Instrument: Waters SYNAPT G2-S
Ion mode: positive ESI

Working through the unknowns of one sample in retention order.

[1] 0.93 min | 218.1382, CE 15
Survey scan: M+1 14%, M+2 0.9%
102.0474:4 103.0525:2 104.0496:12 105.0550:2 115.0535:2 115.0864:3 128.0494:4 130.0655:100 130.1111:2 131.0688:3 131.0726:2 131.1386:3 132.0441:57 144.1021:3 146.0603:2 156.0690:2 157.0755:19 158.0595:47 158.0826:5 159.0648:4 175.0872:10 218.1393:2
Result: Unassigned.

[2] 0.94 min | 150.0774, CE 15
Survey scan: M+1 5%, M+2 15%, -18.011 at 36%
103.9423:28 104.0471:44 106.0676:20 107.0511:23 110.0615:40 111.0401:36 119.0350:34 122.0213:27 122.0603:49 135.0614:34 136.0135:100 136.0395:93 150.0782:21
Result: Tentative composition C6H8N5+. This scan alone may not settle the call. Much of the strong signal is not assigned to this ion.

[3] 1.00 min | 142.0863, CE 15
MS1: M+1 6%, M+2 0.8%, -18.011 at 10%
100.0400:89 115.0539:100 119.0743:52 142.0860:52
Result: Tentative composition C7H12NO2+. Possibly formed in the source. Much of the strong signal is not assigned to this ion.

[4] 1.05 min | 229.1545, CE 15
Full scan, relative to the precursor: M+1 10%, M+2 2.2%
114.0541:4 [C5H8NO2+ (loss of C6H13NO)] 114.0592:2 114.0907:5 [C6H12NO+ (loss of C5H9NO2)] 124.0758:5 [C7H10NO+ (loss of C4H11NO2)] 142.0864:84 [C7H12NO2+ (loss of C4H9NO)] 143.0904:8 170.0814:2 229.1539:100 [C11H21N2O3+ (precursor)]
Result: [M]+ of C11H21N2O3; best candidate, uncertain: Tmap, CC(C(=O)N1CCCC1C(=O)[O-])[N+](C)(C)C. Confidence 0.68.
Candidates, with the chance of each: 0.68 Tmap, CC(C(=O)N1CCCC1C(=O)[O-])[N+](C)(C)C as [M]+ | 0.03 C[N+](C)(C)CCC(=O)N1CCCC1C(=O)O as [M]+ (in silico) | 0.29 something else

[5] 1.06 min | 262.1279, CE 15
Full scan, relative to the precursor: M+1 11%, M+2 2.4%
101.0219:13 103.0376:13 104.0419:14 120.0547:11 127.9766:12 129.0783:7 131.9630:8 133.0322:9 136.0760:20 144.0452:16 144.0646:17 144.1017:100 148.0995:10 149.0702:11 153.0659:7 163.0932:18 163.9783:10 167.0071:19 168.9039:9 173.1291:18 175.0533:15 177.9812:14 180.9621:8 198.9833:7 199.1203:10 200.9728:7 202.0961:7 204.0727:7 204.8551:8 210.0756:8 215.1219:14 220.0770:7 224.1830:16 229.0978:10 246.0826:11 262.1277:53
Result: Candidate ion formulas, none certain: C11H20NO6+ (score 0.15, explains 28%).

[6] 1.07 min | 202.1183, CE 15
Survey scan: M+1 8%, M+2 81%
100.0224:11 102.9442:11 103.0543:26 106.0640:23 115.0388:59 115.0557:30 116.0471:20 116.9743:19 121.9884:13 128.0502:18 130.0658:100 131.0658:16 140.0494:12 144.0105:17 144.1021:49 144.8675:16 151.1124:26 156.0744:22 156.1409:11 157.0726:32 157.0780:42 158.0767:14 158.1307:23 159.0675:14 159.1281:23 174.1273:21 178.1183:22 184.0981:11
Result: Unknown.

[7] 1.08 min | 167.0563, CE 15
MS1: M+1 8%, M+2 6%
104.0494:3 107.0241:5 [C5H3N2O+ (loss of CH4N2O)] 107.0608:4 109.0550:4 109.0789:6 110.0344:100 [C4H4N3O+ (loss of C2H3NO)] 111.0376:12 124.0528:2 125.0446:4 125.0914:5 126.0562:12 135.0295:6 [C5H3N4O+ (loss of CH4O)] 136.0162:5 138.0728:3 138.0821:3 139.0349:4 140.0365:3 141.0497:3 144.0453:2 149.0460:35 [C6H5N4O+ (loss of H2O)] 150.0396:2 150.0481:3 150.0526:3 152.0448:7 167.0562:36 [C6H7N4O2+ (precursor)]
Result: [M+H]+ of C6H6N4O2; best candidate, uncertain: 1-Methylxanthine, Cn1c(=O)[nH]c2nc[nH]c2c1=O. Confidence 0.57.
Candidates for C6H6N4O2 [M+H]+, with the chance of each: 0.57 1-Methylxanthine, Cn1c(=O)[nH]c2nc[nH]c2c1=O | 0.08 2-methoxy-1,7-dihydropurin-6-one, COc1nc2nc[nH]c2c(=O)[nH]1 | 0.07 1-hydroxy-6-methoxypurine, COc1c2ncnc-2ncn1O | 0.28 something else

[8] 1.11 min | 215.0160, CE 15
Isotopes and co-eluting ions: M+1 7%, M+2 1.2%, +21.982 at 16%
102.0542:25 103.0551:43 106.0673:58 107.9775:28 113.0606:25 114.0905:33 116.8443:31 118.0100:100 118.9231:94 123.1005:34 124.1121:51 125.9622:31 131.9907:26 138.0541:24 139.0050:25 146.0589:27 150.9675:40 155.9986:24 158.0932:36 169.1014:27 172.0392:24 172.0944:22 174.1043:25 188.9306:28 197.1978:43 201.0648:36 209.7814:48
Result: Not annotated.
